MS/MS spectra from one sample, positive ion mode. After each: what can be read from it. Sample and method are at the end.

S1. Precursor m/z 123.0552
# ++++ (above 70% of base peak)
123.055 [C6H7N2O+ precursor]
# ++ (10-30%)
80.049 [C5H6N+]; 95.049
# + (below 10%)
53.039 [C4H5+]; 67.054 [C5H7+]; 78.034 [C5H4N+]; 81.070; 96.044 [C5H6NO+]; 105.045; 106.029 [C6H4NO+]
Call: [M+H]+ of C6H6N2O; a weak lead is Nicotinamide, NC(=O)c1cccnc1 or something close to it. Class: Pyridines and derivatives. (p = 0.67). RT = 426 s.
Chance of each structure for C6H6N2O [M+H]+: Nicotinamide, NC(=O)c1cccnc1 (41%); other (59%)

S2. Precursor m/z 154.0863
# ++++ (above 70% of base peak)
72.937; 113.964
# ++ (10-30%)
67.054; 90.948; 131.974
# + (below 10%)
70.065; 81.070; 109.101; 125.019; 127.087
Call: Tentative composition C8H12NO2+. This spectrum alone may not be enough to confirm it. Some main peaks are unassigned, so the spectrum may be mixed. RT = 428 s

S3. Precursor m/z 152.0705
# ++++ (above 70% of base peak)
107.960; 152.070 [C8H10NO2+ precursor]
# +++ (30-70%)
56.050 [C3H6N+]; 92.900; 95.060; 106.065 [C7H8N+]; 107.049 [C7H7O+]; 110.060 [C6H8NO+]; 124.076 [C7H10NO+]; 134.060 [C8H8NO+]
Call: C8H10NO2+; most likely C8H9NO2 as [M+H]+. No structure assigned. (p = 0.76). RT = 438 s.
Chance of each structure: 4,5,6,7-tetrahydroisoindole-1,3-dione, O=C1NC(=O)C2=C1CCCC2 as [M+H]+ (5%); Norepinephrine, NCC(O)c1ccc(O)c(O)c1 as [M+H-H2O]+ (5%); other (90%)

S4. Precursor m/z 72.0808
# ++++ (above 70% of base peak)
55.055 [C4H7+]; 72.081 [C4H10N+ precursor]
# ++ (10-30%)
57.058
# + (below 10%)
53.039; 55.018; 56.050 [C3H6N+]
Call: Ion formula C4H10N+; adduct and structure open. Possibly formed in the source. (p = 1.00). RT = 450 s

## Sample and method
Source: Mus musculus
Acquired on: Q Exactive
Preparation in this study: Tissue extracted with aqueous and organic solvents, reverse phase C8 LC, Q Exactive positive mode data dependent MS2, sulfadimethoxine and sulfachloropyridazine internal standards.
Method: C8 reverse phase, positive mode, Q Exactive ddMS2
Time: 12 days post infection
Material: small intestine contents
Treatment: Trypanosoma cruzi infection
Project: Mice GIMap Small-Intestine Positive
